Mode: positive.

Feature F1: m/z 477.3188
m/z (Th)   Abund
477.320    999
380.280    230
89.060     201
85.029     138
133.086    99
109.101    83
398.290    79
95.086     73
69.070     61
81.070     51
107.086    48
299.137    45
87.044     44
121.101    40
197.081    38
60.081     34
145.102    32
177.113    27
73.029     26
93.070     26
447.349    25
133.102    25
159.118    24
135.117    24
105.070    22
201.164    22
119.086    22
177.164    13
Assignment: By mass alone: 145.102 C11H13+, 135.117 C10H15+, 121.101 C9H13+, 119.086 C9H11+, 109.101 C8H13+, 107.086 C8H11+, 105.070 C8H9+, 95.086 C7H11+, 93.070 C7H9+, 89.060 C4H9O2+, 87.044 C4H7O2+, 85.029 C4H5O2+, 81.070 C6H9+, 73.029 C3H5O2+, 69.070 C5H9+, 60.081 C3H10N+. No confident formula. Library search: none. It comes off at 251 s.

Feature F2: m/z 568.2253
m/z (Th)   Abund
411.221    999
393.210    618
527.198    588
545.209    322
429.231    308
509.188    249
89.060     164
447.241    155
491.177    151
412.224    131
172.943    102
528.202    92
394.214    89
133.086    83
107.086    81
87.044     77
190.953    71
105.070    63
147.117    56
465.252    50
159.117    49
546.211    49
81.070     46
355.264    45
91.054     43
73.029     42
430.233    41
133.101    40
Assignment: By mass alone: 147.117 C11H15+, 107.086 C8H11+, 105.070 C8H9+, 89.060 C4H9O2+, 87.044 C4H7O2+. No confident formula. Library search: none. It comes off at 252 s.

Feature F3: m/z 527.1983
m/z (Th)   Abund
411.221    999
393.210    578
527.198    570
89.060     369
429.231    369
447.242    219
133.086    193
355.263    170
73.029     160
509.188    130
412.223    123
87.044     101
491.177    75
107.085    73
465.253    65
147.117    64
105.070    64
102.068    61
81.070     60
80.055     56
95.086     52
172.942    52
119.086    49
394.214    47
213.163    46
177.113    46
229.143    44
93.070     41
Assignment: Neutral losses: H2O to 509.188, SO3 to 447.242. By mass alone: 147.117 C11H15+, 107.085 C8H11+, 105.070 C8H9+, 95.086 C7H11+, 89.060 C4H9O2+, 87.044 C4H7O2+, 81.070 C6H9+, 73.029 C3H5O2+. No confident formula. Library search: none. It comes off at 253 s.

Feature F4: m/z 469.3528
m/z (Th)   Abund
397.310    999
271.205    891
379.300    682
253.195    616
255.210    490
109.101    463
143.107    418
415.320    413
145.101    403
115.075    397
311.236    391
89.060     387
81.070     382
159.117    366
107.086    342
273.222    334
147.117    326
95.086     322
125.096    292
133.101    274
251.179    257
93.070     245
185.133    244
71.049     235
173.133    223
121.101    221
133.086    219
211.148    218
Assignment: By mass alone: 173.133 C13H17+, 159.117 C12H15+, 147.117 C11H15+, 145.101 C11H13+, 143.107 C8H15O2+, 125.096 C8H13O+, 121.101 C9H13+, 115.075 C6H11O2+, 109.101 C8H13+, 107.086 C8H11+, 95.086 C7H11+, 93.070 C7H9+, 89.060 C4H9O2+, 81.070 C6H9+, 71.049 C4H7O+. No confident formula. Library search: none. It comes off at 256 s.

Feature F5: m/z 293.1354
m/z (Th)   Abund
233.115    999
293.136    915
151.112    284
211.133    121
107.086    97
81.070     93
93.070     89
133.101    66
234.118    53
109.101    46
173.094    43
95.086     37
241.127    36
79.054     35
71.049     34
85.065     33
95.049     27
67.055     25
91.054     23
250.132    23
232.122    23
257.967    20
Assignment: Tentative composition C14H22NaO5+. It comes off at 257 s.
Peak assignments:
- 293.136: C14H22NaO5+ (precursor)
- 233.115: C12H18NaO3+ (C2H4O2 lost)
- 211.133: C12H19O3+ (C2H3NaO2 lost)
- 173.094: C10H14NaO+ (C4H8O4 lost)
- 151.112: C10H15O+ (C4H7NaO4 lost)
- 109.101: C8H13+ (C6H9NaO5 lost)
- 107.086: C8H11+ (C6H11NaO5 lost)
- 93.070: C7H9+
- 81.070: C6H9+

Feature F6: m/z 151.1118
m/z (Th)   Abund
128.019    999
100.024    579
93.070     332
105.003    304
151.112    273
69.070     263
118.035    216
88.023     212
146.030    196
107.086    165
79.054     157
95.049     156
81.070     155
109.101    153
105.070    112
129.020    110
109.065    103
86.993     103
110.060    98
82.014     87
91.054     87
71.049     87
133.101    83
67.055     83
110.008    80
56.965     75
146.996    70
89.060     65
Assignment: Composition C10H15O+; not identified further. Some main peaks are unassigned, so the spectrum may be mixed. It comes off at 257 s.

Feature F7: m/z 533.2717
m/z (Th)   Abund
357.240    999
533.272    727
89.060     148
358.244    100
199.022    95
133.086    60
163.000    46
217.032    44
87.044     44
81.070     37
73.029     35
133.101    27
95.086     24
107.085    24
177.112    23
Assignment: C27H42NaO9+; most likely C27H42O9 as [M+Na]+. No structure assigned. Class: Steroids and steroid derivatives. It comes off at 258 s.
Peak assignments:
- 533.272: C27H42NaO9+ (precursor)
- 357.240: C21H34NaO3+ (C6H8O6 lost)
- 217.032: C6H10NaO7+
- 199.022: C6H8NaO6+
- 163.000: C6H4NaO4+
- 89.060: C4H9O2+
- 87.044: C4H7O2+
Chance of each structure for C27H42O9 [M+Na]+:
- 17alpha-hydroxypregnanolone glucuronide, CC(=O)C1(O)CCC2C3CCC4CC(OC5OC(C(=O)O)C(O)C(O)C5O)CCC4(C)C3CCC21C (8%)
- CC12CCC(O)CC1CCC1C2CCC2(C)C(C(=O)COC3OC(C(=O)O)C(O)C(O)C3O)CCC12 (6%)
- not listed (86%)

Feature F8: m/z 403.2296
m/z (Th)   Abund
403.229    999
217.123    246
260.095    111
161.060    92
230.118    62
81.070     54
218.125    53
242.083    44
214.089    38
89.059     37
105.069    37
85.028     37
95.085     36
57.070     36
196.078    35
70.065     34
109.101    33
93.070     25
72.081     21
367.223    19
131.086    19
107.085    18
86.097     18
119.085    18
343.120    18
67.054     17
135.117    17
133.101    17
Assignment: By mass alone: 135.117 C10H15+, 131.086 C10H11+, 119.085 C9H11+, 109.101 C8H13+, 107.085 C8H11+, 105.069 C8H9+, 95.085 C7H11+, 93.070 C7H9+, 89.059 C4H9O2+, 86.097 C5H12N+, 85.028 C4H5O2+, 81.070 C6H9+, 72.081 C4H10N+, 70.065 C4H8N+, 67.054 C5H7+, 57.070 C4H9+. No confident formula. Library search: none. It comes off at 259 s.

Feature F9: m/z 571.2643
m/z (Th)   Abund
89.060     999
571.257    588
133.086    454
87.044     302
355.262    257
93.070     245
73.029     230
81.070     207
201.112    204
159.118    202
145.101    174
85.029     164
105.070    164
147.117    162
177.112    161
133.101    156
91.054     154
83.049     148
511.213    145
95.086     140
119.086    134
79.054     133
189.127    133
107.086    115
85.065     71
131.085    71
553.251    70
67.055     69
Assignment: By mass alone: 147.117 C11H15+, 145.101 C11H13+, 131.085 C10H11+, 119.086 C9H11+, 107.086 C8H11+, 105.070 C8H9+, 95.086 C7H11+, 93.070 C7H9+, 91.054 C7H7+, 89.060 C4H9O2+, 87.044 C4H7O2+, 85.065 C5H9O+, 85.029 C4H5O2+, 83.049 C5H7O+, 81.070 C6H9+, 79.054 C6H7+, 73.029 C3H5O2+, 67.055 C5H7+. No confident formula. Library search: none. It comes off at 261 s.

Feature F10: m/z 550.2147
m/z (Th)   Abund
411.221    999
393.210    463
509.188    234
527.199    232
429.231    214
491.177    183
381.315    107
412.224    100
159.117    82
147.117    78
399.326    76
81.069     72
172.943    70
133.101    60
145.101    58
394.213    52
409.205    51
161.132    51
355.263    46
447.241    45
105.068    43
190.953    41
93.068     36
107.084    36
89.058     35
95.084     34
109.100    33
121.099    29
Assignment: By mass alone: 161.132 C12H17+, 159.117 C12H15+, 147.117 C11H15+, 145.101 C11H13+. No confident formula. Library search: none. It comes off at 261 s.

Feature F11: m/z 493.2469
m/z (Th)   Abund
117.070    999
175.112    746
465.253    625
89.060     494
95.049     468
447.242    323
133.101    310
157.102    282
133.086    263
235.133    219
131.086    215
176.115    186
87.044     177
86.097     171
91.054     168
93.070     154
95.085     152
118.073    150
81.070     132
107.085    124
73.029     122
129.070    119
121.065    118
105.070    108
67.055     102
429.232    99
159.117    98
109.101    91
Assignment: Neutral losses: CO to 465.253, CH2O2 to 447.242. By mass alone: 159.117 C12H15+, 157.102 C12H13+, 131.086 C10H11+, 129.070 C10H9+, 121.065 C8H9O+, 117.070 C9H9+, 109.101 C8H13+, 107.085 C8H11+, 105.070 C8H9+, 95.085 C7H11+, 95.049 C6H7O+, 93.070 C7H9+, 91.054 C7H7+, 89.060 C4H9O2+, 87.044 C4H7O2+, 86.097 C5H12N+, 81.070 C6H9+, 73.029 C3H5O2+, 67.055 C5H7+. No confident formula. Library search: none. It comes off at 263 s.

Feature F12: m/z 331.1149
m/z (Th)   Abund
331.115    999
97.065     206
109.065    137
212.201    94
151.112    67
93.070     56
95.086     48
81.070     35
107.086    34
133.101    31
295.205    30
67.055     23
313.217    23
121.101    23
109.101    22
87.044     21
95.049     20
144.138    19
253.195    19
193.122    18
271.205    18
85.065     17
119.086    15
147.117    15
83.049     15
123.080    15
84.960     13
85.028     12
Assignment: Tentative composition C16H20NaO6+. This scan alone may not settle the call. It comes off at 264 s.
Peak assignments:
- 331.115: C16H20NaO6+ (precursor)
- 193.122: C12H17O2+ (C4H3NaO4 lost)
- 151.112: C10H15O+ (C6H5NaO5 lost)
- 147.117: C11H15+ (C5H5NaO6 lost)
- 123.080: C8H11O+
- 121.101: C9H13+
- 119.086: C9H11+
- 109.101: C8H13+
- 109.065: C7H9O+
- 107.086: C8H11+
- 97.065: C6H9O+
- 95.086: C7H11+
- 95.049: C6H7O+
- 93.070: C7H9+
- 87.044: C4H7O2+
- 85.065: C5H9O+
- 85.028: C4H5O2+
- 83.049: C5H7O+
- 81.070: C6H9+
- 67.055: C5H7+

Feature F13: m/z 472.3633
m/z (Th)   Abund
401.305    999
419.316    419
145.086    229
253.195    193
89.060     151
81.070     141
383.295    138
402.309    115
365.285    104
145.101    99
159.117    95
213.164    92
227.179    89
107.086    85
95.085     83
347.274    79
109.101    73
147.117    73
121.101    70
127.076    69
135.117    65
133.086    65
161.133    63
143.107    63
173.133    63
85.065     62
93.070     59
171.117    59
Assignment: C26H50NO6+; most likely C26H46O6 as [M+NH4]+. No structure assigned. Class: Steroids and steroid derivatives. It comes off at 264 s.
Peak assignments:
- 419.316: C26H43O4+ (2 H2O + NH3 lost)
- 401.305: C26H41O3+ (H9NO3 lost)
- 383.295: C26H39O2+ (H11NO4 lost)
- 253.195: C19H25+
- 227.179: C17H23+
- 213.164: C16H21+
- 173.133: C13H17+
- 171.117: C13H15+
- 161.133: C12H17+
- 159.117: C12H15+
- 147.117: C11H15+
- 145.101: C11H13+
- 145.086: C7H13O3+
- 143.107: C8H15O2+
- 135.117: C10H15+
- 127.076: C7H11O2+
- 121.101: C9H13+
- 109.101: C8H13+
- 107.086: C8H11+
- 95.085: C7H11+
- 93.070: C7H9+
- 85.065: C5H9O+
- 81.070: C6H9+
Chance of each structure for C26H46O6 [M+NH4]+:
- 27-Norcholestanehexol, CC(CCC(O)C(O)CO)C1CCC2C3C(O)CC4CC(O)CCC4(C)C3CC(O)C12C (44%)
- not listed (56%)

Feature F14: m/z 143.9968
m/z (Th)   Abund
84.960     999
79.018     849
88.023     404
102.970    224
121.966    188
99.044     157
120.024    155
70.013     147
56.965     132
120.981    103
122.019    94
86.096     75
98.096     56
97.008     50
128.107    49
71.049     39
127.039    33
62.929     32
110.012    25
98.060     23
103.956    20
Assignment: Likely inorganic or metal-containing ion. This scan alone may not settle the call. It comes off at 265 s.

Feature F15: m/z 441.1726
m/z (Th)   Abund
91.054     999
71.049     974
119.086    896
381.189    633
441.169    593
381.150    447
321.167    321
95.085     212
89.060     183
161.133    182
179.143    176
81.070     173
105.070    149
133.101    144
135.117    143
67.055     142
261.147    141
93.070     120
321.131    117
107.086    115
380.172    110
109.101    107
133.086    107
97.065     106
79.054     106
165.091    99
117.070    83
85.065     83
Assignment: By mass alone: 165.091 C10H13O2+, 161.133 C12H17+, 135.117 C10H15+, 119.086 C9H11+, 117.070 C9H9+, 109.101 C8H13+, 107.086 C8H11+, 105.070 C8H9+, 97.065 C6H9O+, 95.085 C7H11+, 93.070 C7H9+, 91.054 C7H7+, 89.060 C4H9O2+, 85.065 C5H9O+, 81.070 C6H9+, 79.054 C6H7+, 71.049 C4H7O+, 67.055 C5H7+. Formula candidates: C19H30NaO10+ (score 0.42, explains 97%); C25H29O5S+ (score 0.19, explains 93%). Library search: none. It comes off at 265 s.

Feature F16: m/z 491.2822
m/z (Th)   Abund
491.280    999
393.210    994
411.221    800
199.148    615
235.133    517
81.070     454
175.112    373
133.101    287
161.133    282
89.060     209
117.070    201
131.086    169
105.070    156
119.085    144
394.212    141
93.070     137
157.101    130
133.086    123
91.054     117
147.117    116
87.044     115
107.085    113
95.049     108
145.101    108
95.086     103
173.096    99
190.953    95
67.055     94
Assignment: C22H44NaO10+; most likely C22H44O10 as [M+Na]+. No structure assigned. Another ion of the same compound would help confirm this. It comes off at 266 s.
Peak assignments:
- 491.280: C22H44NaO10+ (precursor)
- 411.221: C18H35O10+ (C4H9Na lost)
- 393.210: C16H34NaO9+ (C6H10O lost)
- 235.133: C14H19O3+
- 199.148: C15H19+
- 175.112: C12H15O+
- 173.096: C12H13O+
- 161.133: C12H17+
- 157.101: C12H13+
- 147.117: C11H15+
- 145.101: C11H13+
- 131.086: C10H11+
- 119.085: C9H11+
- 117.070: C9H9+
- 107.085: C8H11+
- 105.070: C8H9+
- 95.086: C7H11+
- 95.049: C6H7O+
- 93.070: C7H9+
- 91.054: C7H7+
- 89.060: C4H9O2+
- 87.044: C4H7O2+
- 81.070: C6H9+
- 67.055: C5H7+

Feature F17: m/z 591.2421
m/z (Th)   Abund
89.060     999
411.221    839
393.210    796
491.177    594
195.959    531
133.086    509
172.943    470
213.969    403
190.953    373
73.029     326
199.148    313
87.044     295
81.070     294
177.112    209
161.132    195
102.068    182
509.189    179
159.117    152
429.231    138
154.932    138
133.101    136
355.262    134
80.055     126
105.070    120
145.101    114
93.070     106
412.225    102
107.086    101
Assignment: By mass alone: 161.132 C12H17+, 159.117 C12H15+, 145.101 C11H13+, 107.086 C8H11+, 105.070 C8H9+, 93.070 C7H9+, 89.060 C4H9O2+, 87.044 C4H7O2+, 81.070 C6H9+, 73.029 C3H5O2+. No confident formula. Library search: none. It comes off at 267 s.

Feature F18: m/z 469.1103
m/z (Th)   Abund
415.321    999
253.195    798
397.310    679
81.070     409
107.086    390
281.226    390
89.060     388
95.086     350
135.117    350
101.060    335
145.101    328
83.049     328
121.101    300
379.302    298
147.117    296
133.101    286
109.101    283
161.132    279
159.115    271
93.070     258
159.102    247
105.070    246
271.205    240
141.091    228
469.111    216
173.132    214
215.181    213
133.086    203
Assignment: By mass alone: 173.132 C13H17+, 161.132 C12H17+, 159.102 C8H15O3+, 147.117 C11H15+, 145.101 C11H13+, 141.091 C8H13O2+, 135.117 C10H15+, 121.101 C9H13+, 109.101 C8H13+, 107.086 C8H11+, 105.070 C8H9+, 101.060 C5H9O2+, 95.086 C7H11+, 93.070 C7H9+, 89.060 C4H9O2+, 83.049 C5H7O+, 81.070 C6H9+. No confident formula. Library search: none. It comes off at 267 s.

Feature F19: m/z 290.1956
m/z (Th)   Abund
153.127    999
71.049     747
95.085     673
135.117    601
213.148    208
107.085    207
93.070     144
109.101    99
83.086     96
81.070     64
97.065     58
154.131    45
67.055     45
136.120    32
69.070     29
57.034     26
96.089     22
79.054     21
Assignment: C14H28NO5+; most likely C14H24O5 as [M+NH4]+. No structure assigned. It comes off at 268 s.
Peak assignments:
- 213.148: C12H21O3+ (C2H7NO2 lost)
- 153.127: C10H17O+ (C4H11NO4 lost)
- 135.117: C10H15+ (C4H13NO5 lost)
- 109.101: C8H13+ (C6H15NO5 lost)
- 107.085: C8H11+ (C6H17NO5 lost)
- 97.065: C6H9O+ (C8H19NO4 lost)
- 95.085: C7H11+ (C7H17NO5 lost)
- 93.070: C7H9+ (C7H19NO5 lost)
- 83.086: C6H11+
- 81.070: C6H9+
- 71.049: C4H7O+
- 67.055: C5H7+

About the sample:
Source: Homo sapiens
Acquired on: Q Exactive
Study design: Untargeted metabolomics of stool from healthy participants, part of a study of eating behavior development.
Material: stool
Clinical group: healthy
Extract: ethanol-water (9:1)
Method: C18 RP-UHPLC, Q Exactive, positive mode
Study: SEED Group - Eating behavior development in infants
